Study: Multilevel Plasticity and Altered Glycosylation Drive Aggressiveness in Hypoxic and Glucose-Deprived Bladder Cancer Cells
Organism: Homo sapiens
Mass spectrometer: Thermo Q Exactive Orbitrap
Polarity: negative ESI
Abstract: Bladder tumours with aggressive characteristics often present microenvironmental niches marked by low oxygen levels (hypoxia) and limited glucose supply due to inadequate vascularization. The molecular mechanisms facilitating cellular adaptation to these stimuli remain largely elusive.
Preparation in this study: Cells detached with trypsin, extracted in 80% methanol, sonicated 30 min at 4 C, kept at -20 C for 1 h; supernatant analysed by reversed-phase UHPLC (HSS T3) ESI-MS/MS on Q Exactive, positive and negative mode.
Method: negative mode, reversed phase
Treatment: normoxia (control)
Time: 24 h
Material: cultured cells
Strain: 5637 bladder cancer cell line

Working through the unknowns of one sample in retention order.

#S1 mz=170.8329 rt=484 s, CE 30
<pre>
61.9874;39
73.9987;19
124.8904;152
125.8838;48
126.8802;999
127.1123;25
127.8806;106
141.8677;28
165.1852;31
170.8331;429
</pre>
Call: Reads as inorganic or metal-containing ion. The spectrum may be mixed.

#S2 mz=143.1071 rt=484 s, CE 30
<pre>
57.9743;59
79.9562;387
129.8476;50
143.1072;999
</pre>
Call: Tentative composition C8H15O2-. The spectrum may be mixed.

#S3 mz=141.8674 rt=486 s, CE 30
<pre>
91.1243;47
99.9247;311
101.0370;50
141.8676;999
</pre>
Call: Reads as inorganic or metal-containing ion. A better scan would help confirm this.

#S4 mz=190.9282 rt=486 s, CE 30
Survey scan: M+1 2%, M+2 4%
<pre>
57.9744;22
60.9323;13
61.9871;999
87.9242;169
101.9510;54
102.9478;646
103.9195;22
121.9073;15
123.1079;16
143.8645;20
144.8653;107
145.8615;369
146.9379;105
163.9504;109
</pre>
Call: Reads as inorganic or metal-containing ion.

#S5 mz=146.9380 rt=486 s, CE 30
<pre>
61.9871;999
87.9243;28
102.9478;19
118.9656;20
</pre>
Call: Reads as inorganic or metal-containing ion. A better scan would help confirm this. The spectrum may be mixed.

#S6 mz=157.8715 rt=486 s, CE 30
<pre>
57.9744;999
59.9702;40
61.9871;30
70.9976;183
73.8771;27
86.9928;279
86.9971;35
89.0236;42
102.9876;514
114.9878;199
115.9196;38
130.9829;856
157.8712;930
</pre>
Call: Reads as inorganic or metal-containing ion.

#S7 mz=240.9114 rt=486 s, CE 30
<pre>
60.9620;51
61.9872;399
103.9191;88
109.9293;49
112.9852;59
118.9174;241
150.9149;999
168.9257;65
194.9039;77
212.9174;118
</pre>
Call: Reads as inorganic or metal-containing ion. The spectrum may be mixed.

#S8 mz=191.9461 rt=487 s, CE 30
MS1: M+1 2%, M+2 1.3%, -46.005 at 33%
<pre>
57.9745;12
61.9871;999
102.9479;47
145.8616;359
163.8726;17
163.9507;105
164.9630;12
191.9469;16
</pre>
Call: Reads as inorganic or metal-containing ion.

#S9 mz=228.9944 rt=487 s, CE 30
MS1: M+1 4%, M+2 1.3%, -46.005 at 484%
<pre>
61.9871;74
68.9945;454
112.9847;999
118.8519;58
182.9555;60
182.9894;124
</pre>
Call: The ion is C4H3F6O4-. A better scan would help confirm this.

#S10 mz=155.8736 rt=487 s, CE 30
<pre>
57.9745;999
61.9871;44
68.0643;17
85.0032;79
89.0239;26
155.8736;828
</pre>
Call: Reads as inorganic or metal-containing ion.

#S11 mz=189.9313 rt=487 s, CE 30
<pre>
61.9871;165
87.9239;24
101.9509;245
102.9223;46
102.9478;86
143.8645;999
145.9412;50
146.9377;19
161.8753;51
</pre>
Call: Reads as inorganic or metal-containing ion. The spectrum may be mixed.

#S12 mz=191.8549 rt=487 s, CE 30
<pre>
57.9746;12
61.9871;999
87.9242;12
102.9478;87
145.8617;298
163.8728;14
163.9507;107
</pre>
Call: Reads as inorganic or metal-containing ion. The spectrum may be mixed.

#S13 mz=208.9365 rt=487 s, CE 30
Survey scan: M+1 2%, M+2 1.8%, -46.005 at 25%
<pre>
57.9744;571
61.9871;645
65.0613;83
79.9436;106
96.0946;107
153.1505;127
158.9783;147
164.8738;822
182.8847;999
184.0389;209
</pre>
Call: Reads as inorganic or metal-containing ion. A better scan would help confirm this.

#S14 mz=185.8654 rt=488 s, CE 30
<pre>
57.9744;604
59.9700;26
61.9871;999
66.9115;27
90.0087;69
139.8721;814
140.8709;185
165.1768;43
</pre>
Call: Reads as inorganic or metal-containing ion. The spectrum may be mixed.

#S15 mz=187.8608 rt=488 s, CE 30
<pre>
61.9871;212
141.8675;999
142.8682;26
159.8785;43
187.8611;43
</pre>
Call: Reads as inorganic or metal-containing ion.

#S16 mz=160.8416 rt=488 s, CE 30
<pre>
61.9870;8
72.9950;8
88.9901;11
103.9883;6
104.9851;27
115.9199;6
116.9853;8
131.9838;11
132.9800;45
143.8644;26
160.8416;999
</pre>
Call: Reads as inorganic or metal-containing ion.

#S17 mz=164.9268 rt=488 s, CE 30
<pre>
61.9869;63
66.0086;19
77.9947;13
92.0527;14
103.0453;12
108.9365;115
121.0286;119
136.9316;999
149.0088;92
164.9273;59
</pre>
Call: Reads as inorganic or metal-containing ion. The spectrum may be mixed.

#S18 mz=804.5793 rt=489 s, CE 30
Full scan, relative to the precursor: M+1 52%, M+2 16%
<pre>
78.9577;82
165.2111;54
167.9335;45
168.9616;50
255.2340;819 "C16H31O2-"
281.2496;999 "C18H33O2-"
316.9741;56
744.5461;65
</pre>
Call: Probably PC 34:1, C42H82NO8P, as [M+HCOO]-.

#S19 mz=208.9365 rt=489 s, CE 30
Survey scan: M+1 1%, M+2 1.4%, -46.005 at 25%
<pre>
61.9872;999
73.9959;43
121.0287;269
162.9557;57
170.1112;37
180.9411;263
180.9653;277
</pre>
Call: Reads as inorganic or metal-containing ion.
